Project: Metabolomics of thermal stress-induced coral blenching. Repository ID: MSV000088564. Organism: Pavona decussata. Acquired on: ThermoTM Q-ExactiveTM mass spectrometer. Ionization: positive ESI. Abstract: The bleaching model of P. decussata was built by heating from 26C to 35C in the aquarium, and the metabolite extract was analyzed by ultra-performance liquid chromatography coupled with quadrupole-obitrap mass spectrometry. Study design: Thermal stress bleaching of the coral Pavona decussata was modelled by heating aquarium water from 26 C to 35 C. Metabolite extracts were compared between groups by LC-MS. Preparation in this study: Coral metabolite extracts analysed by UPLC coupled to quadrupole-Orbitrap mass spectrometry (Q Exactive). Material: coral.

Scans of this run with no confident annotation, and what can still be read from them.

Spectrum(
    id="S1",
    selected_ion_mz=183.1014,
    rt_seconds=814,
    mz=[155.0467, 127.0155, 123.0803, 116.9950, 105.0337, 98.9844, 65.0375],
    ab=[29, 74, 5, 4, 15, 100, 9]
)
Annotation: Tentative composition C10H15O3+. Another ion of the same compound would help confirm this. Much of the strong signal is not assigned to this ion.

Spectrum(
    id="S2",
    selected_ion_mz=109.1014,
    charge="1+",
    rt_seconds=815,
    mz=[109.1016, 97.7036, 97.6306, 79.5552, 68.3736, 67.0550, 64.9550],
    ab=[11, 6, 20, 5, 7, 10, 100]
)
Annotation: Composition C8H13+; not identified further. May be an in-source fragment. Much of the strong signal is not assigned to this ion.

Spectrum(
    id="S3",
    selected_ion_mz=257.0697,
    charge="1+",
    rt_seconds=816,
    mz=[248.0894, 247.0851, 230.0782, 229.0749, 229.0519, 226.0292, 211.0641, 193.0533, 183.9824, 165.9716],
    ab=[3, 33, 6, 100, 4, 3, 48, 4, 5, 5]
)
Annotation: Neutral losses: CO to 229.0749, CH2O2 to 211.0641. Formula: undetermined. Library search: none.

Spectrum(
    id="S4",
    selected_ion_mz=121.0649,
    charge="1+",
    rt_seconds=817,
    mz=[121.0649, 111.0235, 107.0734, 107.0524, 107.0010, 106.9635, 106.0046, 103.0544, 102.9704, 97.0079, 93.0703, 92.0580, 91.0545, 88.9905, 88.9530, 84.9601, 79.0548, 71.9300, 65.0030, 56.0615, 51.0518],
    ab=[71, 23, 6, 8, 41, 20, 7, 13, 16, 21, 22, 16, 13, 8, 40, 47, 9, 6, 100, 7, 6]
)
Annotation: Neutral losses: H2O to 103.0544, CO to 93.0703, CH2O to 91.0545, C4H8 to 65.0030. Composition C8H9O+; not identified further.

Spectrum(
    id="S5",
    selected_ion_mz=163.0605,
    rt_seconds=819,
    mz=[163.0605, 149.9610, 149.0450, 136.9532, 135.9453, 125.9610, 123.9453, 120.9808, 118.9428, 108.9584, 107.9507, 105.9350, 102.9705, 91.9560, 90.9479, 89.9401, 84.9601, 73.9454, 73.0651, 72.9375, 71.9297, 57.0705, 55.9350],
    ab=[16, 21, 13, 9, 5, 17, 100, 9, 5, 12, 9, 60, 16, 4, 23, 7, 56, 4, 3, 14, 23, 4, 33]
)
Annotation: Reads as inorganic or metal-containing ion.

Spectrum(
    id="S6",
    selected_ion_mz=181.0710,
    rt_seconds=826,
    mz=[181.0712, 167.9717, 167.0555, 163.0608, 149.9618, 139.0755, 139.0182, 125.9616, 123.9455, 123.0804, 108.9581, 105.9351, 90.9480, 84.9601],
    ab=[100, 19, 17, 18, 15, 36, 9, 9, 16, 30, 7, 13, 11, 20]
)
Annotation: Neutral losses: H2O to 163.0608. Low-mass fragments fit 163.0608 C6H11O5+. Possible markers: 163.0608 (hexose oxonium). Formula: undetermined. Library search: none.

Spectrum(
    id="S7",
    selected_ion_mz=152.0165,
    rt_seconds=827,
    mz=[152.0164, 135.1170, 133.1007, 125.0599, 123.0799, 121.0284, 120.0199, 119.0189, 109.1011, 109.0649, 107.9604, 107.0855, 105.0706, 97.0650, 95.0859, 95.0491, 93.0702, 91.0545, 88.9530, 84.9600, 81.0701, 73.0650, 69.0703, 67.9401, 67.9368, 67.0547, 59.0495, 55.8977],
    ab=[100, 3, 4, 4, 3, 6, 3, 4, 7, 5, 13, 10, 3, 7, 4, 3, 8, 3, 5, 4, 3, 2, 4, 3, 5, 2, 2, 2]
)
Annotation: Formula: undetermined. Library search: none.

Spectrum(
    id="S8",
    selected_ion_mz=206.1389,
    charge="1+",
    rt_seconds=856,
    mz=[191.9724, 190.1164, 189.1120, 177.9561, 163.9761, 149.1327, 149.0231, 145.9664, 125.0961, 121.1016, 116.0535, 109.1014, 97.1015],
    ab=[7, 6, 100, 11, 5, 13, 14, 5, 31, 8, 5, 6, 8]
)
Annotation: Neutral losses: NH3 to 189.1120. Assigned ions: 189.1120 C9H17O4+, 125.0961 C8H13O+, 109.1014 C8H13+, 97.1015 C7H13+. Likely Azelaic acid, O=C(O)CCCCCCCC(=O)O (C9H16O4, [M+NH4]+).
Ranked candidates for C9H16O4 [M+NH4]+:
Azelaic acid, O=C(O)CCCCCCCC(=O)O 71%
Nonate, CCCCCC(CC(=O)O)C(=O)O 3%
other 26%

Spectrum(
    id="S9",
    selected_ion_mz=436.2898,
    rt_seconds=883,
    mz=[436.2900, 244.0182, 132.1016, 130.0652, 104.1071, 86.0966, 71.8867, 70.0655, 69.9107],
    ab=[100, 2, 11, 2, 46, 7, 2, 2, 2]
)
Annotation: Low-mass fragments fit 104.1071 C5H14NO+, 86.0966 C5H12N+, 70.0655 C4H8N+. Possible markers: 104.1071 (choline), 86.0966 (leucine or isoleucine immonium). Candidate ion formulas, none certain: C21H42NO8+ (80% of fragment height). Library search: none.

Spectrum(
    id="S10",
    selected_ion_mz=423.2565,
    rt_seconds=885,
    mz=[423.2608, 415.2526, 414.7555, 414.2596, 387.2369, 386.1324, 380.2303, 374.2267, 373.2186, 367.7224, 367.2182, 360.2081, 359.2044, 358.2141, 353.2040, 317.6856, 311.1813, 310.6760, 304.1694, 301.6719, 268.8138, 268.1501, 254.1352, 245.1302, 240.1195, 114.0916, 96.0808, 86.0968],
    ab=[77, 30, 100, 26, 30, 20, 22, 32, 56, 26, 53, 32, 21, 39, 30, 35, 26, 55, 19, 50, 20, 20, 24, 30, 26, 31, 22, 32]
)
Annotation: Neutral losses: 2 H2O to 387.2369. Low-mass fragments fit 114.0916 C6H12NO+, 96.0808 C6H10N+, 86.0968 C5H12N+. Possible markers: 86.0968 (leucine or isoleucine immonium). Formula: undetermined. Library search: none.

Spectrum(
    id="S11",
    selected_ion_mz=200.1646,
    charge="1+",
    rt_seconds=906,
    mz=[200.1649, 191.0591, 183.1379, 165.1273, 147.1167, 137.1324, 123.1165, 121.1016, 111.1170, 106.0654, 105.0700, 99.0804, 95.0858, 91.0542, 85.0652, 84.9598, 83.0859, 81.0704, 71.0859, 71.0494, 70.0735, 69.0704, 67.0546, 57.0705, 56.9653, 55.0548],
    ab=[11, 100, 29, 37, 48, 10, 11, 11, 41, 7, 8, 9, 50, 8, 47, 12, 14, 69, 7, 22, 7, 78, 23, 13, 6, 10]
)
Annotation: Neutral losses: NH3 to 183.1379, H2O + NH3 to 165.1273. Peaks explained: 147.1167 C11H15+, 95.0858 C7H11+, 81.0704 C6H9+, 69.0704 C5H9+. Composition C11H22NO2+; not identified further.

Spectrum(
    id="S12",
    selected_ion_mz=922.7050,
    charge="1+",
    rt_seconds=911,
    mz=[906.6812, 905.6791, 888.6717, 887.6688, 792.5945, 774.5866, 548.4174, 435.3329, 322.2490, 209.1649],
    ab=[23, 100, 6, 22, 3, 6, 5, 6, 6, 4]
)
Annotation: Neutral losses: NH3 to 905.6791, H2O + NH3 to 887.6688. Formula: undetermined. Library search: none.

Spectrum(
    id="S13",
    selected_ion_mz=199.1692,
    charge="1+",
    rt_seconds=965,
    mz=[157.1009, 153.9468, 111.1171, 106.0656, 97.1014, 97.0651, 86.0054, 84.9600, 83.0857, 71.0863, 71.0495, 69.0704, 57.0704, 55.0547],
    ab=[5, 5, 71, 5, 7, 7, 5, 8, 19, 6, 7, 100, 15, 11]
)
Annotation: Peaks explained: 111.1171 C8H15+, 97.1014 C7H13+, 83.0857 C6H11+, 69.0704 C5H9+, 57.0704 C4H9+, 55.0547 C4H7+. Ion C12H23O2+, likely [M+H]+ of C12H22O2; structure open.

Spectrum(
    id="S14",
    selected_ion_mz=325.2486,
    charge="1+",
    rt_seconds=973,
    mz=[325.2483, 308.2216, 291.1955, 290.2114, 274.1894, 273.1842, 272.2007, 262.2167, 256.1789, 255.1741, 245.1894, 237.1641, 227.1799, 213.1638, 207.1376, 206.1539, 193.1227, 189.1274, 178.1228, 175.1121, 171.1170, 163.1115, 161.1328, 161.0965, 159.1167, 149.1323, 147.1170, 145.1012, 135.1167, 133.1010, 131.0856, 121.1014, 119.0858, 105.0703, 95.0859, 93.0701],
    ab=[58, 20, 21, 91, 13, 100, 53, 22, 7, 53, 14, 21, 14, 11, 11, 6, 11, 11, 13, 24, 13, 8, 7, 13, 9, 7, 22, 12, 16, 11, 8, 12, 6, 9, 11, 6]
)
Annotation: Neutral losses: NH3 to 308.2216, H2O + NH3 to 290.2114. Low-mass fragments fit 159.1167 C12H15+, 147.1170 C11H15+, 145.1012 C11H13+, 135.1167 C10H15+, 133.1010 C10H13+, 121.1014 C9H13+, 105.0703 C8H9+, 95.0859 C7H11+. Formula: undetermined. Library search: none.

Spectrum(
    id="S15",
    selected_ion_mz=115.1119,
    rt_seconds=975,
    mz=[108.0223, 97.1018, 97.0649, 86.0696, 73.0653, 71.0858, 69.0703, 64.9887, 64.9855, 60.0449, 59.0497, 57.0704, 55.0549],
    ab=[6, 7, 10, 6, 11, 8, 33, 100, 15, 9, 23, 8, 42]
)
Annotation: Neutral losses: C3H6 to 73.0653, C2H6O to 69.0703, C4H8 to 59.0497. Fragments: 69.0703 C5H9+, 59.0497 C3H7O+, 55.0549 C4H7+. Ion C7H15O+, likely [M+H]+ of C7H14O; structure open. Much of the strong signal is not assigned to this ion.

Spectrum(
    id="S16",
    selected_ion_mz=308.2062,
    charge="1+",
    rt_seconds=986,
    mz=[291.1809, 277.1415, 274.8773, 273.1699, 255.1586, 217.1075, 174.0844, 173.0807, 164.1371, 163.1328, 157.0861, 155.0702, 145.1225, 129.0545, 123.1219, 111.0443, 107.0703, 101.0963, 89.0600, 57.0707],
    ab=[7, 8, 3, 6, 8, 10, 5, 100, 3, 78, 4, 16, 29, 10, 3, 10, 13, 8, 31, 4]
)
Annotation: Fragments: 163.1328 C8H19O3+, 155.0702 C8H11O3+, 145.1225 C8H17O2+, 111.0443 C6H7O2+, 107.0703 C4H11O3+, 89.0600 C4H9O2+. Composition C14H30NO6+; not identified further.
